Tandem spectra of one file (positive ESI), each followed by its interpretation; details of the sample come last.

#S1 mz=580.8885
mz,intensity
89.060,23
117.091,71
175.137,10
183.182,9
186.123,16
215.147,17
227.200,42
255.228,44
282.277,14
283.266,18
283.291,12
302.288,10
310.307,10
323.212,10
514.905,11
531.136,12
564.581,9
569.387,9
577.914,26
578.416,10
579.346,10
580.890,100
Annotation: By mass alone: 89.060 C4H9O2+. Formula: undetermined. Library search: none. It comes off at 9.1 min.

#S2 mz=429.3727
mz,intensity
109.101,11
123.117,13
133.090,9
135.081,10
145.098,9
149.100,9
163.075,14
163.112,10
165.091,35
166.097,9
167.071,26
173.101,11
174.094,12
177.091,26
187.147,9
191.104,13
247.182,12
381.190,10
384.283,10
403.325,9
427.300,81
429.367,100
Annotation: By mass alone: 163.112 C11H15O+, 123.117 C9H15+, 109.101 C8H13+. Formula: undetermined. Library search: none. It comes off at 9.1 min.

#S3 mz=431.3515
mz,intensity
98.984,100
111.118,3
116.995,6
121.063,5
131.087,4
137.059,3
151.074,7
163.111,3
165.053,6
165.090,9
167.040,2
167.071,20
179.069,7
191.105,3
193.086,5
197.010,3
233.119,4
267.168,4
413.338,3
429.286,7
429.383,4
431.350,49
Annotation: Ion formula C28H47O3+; adduct and structure open. A better scan would help confirm this. Much of the strong signal is not assigned to this ion. It comes off at 9.2 min.

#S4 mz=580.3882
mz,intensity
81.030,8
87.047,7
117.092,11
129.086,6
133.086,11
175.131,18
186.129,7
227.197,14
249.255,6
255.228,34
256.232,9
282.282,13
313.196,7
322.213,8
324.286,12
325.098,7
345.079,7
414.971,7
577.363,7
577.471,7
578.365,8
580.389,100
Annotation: Formula: undetermined. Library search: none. It comes off at 9.1 min.

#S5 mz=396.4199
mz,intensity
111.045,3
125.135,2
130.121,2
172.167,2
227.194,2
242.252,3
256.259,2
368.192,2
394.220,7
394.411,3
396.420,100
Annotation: Best ion formula, uncertain: C26H54NO+. It comes off at 9.4 min.

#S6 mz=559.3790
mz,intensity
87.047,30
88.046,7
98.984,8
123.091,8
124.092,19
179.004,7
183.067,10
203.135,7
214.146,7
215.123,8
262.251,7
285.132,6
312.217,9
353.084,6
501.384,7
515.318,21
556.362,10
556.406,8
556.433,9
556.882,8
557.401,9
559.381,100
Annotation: By mass alone: 123.091 C7H11N2+. Formula: undetermined. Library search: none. It comes off at 9.7 min.

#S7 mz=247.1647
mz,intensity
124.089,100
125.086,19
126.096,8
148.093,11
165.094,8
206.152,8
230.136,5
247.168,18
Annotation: Ion formula C11H23N2O4+; adduct and structure open. A better scan would help confirm this. It comes off at 9.7 min.

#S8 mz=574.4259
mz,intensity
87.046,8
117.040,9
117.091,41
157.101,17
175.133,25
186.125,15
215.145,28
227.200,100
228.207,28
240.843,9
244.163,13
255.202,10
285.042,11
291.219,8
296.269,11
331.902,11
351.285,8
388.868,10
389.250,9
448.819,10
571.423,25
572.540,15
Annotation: By mass alone: 157.101 C12H13+, 117.091 C6H13O2+. Formula: undetermined. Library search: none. It comes off at 9.2 min.

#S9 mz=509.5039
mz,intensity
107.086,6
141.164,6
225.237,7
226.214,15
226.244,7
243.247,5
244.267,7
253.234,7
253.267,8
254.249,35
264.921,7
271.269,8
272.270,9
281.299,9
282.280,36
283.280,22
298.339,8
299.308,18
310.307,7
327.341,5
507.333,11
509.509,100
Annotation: By mass alone: 141.164 C10H21+, 107.086 C8H11+. Formula: undetermined. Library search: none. It comes off at 9.7 min.

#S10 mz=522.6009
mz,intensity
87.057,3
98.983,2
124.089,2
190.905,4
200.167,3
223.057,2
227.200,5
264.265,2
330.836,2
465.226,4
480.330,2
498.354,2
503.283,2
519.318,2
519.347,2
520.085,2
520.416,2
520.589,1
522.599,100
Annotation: Best ion formula, uncertain: C36H76N+. A better scan would help confirm this. It comes off at 9.7 min.

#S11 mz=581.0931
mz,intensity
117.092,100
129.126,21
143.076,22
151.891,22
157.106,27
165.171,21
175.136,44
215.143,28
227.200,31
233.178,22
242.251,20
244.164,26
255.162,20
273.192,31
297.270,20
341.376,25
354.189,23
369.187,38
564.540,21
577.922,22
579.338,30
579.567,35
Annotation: By mass alone: 117.092 C6H13O2+. Formula: undetermined. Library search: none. It comes off at 9.2 min.

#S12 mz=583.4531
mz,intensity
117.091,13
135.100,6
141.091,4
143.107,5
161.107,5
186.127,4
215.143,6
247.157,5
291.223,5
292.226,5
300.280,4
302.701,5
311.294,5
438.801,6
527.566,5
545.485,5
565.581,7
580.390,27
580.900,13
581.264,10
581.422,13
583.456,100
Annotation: By mass alone: 143.107 C8H15O2+, 117.091 C6H13O2+. Formula: undetermined. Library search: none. It comes off at 9.2 min.

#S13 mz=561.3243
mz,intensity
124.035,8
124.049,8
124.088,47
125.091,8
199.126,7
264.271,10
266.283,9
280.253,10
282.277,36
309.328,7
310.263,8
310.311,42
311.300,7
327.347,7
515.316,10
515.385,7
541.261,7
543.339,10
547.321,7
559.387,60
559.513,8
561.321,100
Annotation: Precursor loses CH2O2 to 515.316. Formula: undetermined. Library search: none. It comes off at 9.5 min.

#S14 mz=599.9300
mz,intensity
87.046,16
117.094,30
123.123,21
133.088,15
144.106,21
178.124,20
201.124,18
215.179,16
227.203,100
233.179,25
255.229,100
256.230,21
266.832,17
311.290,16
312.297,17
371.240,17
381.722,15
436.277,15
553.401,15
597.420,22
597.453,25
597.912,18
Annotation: Formula: undetermined. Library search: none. It comes off at 9.1 min.

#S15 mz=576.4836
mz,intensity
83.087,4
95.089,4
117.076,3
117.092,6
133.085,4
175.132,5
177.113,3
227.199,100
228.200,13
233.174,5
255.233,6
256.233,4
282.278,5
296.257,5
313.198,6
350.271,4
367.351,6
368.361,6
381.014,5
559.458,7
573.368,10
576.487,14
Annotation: Fragments: 559.458 C32H63O7+, 227.199 C14H27O2+. Best ion formula, uncertain: C32H66NO7+. (p = 0.82). It comes off at 9.2 min.

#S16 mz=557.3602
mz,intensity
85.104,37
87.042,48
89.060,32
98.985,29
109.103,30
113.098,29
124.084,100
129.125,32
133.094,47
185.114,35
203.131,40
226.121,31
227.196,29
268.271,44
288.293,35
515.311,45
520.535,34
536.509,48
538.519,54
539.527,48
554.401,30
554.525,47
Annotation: Precursor loses C3H6 to 515.311. By mass alone: 89.060 C4H9O2+. Formula: undetermined. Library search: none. It comes off at 9.3 min.

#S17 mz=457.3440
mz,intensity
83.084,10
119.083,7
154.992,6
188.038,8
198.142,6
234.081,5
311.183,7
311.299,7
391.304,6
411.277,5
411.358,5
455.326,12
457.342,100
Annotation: Best ion formula, uncertain: C28H45N2O3+. A better scan would help confirm this. It comes off at 9.6 min.

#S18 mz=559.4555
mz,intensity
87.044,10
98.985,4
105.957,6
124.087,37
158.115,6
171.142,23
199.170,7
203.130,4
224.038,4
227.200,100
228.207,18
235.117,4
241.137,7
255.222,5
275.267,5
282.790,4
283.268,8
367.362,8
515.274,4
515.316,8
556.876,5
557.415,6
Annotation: Main product ions: 227.200 C14H27O2+, 87.044 C4H7O2+. Best ion formula, uncertain: C32H63O7+. (p = 0.84). It comes off at 9.3 min.
Possible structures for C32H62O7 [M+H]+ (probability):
- CCCCCCCCCCCC(=O)OCCOCCOCCOCCOC(=O)CCCCCCCCCCC: 0.14
- something else: 0.86

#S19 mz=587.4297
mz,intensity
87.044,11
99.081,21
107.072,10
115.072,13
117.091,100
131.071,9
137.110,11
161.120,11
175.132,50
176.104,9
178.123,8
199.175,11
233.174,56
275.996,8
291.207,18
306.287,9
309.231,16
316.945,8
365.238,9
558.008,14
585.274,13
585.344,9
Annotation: Best ion formula, uncertain: C36H59O6+. A better scan would help confirm this. (p = 0.79). It comes off at 9.3 min.

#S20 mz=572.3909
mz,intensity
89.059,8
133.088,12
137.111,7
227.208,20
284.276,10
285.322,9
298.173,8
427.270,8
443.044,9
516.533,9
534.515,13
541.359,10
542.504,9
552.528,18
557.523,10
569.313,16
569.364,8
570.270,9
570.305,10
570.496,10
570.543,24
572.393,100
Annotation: By mass alone: 89.059 C4H9O2+. Formula: undetermined. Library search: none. It comes off at 9.6 min.

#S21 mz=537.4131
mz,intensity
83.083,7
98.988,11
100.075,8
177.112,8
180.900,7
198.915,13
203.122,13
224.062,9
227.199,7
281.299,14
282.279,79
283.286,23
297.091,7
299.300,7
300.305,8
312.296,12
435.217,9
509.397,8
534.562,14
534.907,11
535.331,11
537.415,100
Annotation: Best ion formula, uncertain: C30H58NaO6+. This ion alone may not settle the call. It comes off at 9.3 min.

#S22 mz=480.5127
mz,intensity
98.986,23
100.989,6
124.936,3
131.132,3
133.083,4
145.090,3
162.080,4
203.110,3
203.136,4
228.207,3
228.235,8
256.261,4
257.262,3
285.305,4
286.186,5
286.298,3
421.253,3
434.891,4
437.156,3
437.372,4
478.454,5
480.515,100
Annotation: Best ion formula, uncertain: C32H66NO+. A better scan would help confirm this. It comes off at 9.5 min.

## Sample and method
Species: Homo sapiens
Instrument: maXis
Study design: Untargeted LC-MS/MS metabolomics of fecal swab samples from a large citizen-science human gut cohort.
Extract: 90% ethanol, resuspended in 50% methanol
Material: feces
Project: AmericanGut3K dataset
MassIVE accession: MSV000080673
